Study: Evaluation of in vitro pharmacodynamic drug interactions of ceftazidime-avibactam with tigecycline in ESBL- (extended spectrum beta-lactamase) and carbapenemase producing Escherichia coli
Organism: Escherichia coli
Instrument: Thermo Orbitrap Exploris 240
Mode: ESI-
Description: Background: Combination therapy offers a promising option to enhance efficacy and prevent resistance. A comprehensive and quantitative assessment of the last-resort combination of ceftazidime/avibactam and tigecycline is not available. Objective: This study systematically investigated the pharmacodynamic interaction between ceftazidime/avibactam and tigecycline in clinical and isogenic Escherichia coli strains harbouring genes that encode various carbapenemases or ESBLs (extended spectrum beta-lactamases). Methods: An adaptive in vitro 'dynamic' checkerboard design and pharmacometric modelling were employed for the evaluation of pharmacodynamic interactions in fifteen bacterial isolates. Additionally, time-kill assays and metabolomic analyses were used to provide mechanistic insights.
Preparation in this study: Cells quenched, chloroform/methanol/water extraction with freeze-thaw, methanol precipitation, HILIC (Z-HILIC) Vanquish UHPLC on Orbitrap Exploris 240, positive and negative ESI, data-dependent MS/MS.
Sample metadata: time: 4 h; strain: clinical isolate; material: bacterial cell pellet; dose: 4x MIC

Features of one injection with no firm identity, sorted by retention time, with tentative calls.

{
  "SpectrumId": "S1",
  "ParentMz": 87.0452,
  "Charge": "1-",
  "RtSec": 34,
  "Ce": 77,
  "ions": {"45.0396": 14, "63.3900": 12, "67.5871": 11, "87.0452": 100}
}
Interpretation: Best ion formula, uncertain: C4H7O2-. A better scan would help confirm this.

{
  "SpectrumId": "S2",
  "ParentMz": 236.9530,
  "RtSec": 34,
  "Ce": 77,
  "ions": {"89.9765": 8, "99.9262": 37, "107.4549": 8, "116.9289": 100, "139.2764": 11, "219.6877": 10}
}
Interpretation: Reads as inorganic or metal-containing ion. A better scan would help confirm this.

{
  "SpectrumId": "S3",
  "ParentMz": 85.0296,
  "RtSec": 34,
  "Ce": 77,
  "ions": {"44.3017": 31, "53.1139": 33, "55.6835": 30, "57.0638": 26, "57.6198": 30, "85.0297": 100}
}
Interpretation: Best ion formula, uncertain: C4H5O2-. A better scan would help confirm this. Some main peaks are unassigned, so the spectrum may be mixed.

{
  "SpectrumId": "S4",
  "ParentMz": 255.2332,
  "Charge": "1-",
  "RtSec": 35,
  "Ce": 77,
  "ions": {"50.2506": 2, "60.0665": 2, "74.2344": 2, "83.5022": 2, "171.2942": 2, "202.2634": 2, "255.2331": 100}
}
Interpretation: The ion is C16H31O2-. A better scan would help confirm this.

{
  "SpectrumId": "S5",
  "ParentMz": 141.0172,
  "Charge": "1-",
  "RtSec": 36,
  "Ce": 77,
  "ions": {"53.2889": 2, "59.0139": [100, "C2H3O2- (C2H3NaO2 lost)"]}
}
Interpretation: Best ion formula, uncertain: C4H6NaO4-. Another ion of the same compound would help confirm this.

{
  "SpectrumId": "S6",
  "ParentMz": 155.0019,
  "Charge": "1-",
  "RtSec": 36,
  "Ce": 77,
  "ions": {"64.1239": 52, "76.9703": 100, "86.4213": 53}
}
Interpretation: Best ion formula, uncertain: C3H7O5S-. A better scan would help confirm this.

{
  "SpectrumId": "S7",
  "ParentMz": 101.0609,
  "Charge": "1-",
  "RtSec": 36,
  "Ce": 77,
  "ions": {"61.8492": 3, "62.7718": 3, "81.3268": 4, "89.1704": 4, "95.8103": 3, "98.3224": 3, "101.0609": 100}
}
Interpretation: Best ion formula, uncertain: C5H9O2-. A better scan would help confirm this.

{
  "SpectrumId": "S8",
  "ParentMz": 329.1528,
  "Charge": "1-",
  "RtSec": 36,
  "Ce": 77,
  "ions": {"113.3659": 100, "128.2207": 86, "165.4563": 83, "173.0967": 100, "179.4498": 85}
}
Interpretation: Best ion formula, uncertain: C17H26ClO4-. A better scan would help confirm this. Some main peaks are unassigned, so the spectrum may be mixed.

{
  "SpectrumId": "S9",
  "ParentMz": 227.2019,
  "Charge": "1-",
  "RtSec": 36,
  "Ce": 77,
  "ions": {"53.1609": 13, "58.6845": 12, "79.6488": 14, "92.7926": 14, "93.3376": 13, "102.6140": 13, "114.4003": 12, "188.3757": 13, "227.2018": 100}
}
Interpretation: Best ion formula, uncertain: C14H27O2-. A better scan would help confirm this. Some main peaks are unassigned, so the spectrum may be mixed.

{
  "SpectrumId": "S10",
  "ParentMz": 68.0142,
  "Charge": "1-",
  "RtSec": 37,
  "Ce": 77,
  "ions": {"41.0196": 3, "44.6890": 3, "50.0037": [48, "C3N- (H2O lost)"], "54.5761": 3, "56.0091": 3, "68.0143": [100, "C3H2NO- precursor"]}
}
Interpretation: Likely formula C3H3NO ([M-H]-, ion C3H2NO-).
Candidates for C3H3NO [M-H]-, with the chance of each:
- 2-aminocycloprop-2-en-1-one, Nc1cc1=O (0.07)
- Propiolamide, C#CC(N)=O (0.06)
- 2-hydroxyprop-2-enenitrile, C=C(O)C#N (0.03)
- other (0.84)

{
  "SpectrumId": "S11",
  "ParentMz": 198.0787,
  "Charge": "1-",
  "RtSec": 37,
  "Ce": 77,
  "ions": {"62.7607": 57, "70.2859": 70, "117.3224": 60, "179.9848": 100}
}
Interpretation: The ion is C10H8N5-. A better scan would help confirm this. Some main peaks are unassigned, so the spectrum may be mixed.

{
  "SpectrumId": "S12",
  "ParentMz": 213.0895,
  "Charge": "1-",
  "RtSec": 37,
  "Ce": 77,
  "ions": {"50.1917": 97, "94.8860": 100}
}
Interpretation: Best ion formula, uncertain: C10H9N6-. A better scan would help confirm this. Some main peaks are unassigned, so the spectrum may be mixed.

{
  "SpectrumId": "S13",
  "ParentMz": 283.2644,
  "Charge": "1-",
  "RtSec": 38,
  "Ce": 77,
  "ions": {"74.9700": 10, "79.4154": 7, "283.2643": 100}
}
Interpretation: Best ion formula, uncertain: C18H35O2-. A better scan would help confirm this.

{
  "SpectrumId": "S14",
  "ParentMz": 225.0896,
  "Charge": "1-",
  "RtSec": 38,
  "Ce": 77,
  "ions": {"55.1066": 52, "65.0149": [100, "C3HN2- (C8H8N4 lost)"], "108.8302": 62, "156.0567": [73, "C9H6N3- (C2H3N3 lost)"], "198.0795": [69, "C10H8N5- (HCN lost)"]}
}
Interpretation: Likely formula C11H10N6 ([M-H]-, ion C11H9N6-).
Candidates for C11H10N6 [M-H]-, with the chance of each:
- 8-(5-methyl-2-pyridinyl)-7H-purin-2-amine, Cc1ccc(-c2nc3nc(N)ncc3[nH]2)nc1 (0.06)
- 1-(2-methyl-4-pyridinyl)pyrazolo[3,4-d]pyrimidin-4-amine, Cc1cc(-n2ncc3c(N)ncnc32)ccn1 (0.04)
- 3-(3-aminophenyl)-2H-pyrazolo[3,4-d]pyrimidin-4-amine, Nc1cccc(-c2[nH]nc3ncnc(N)c23)c1 (0.03)
- other (0.87)

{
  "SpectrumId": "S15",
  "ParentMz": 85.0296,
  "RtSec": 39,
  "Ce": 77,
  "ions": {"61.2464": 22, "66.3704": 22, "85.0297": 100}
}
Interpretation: Best ion formula, uncertain: C4H5O2-. A better scan would help confirm this.
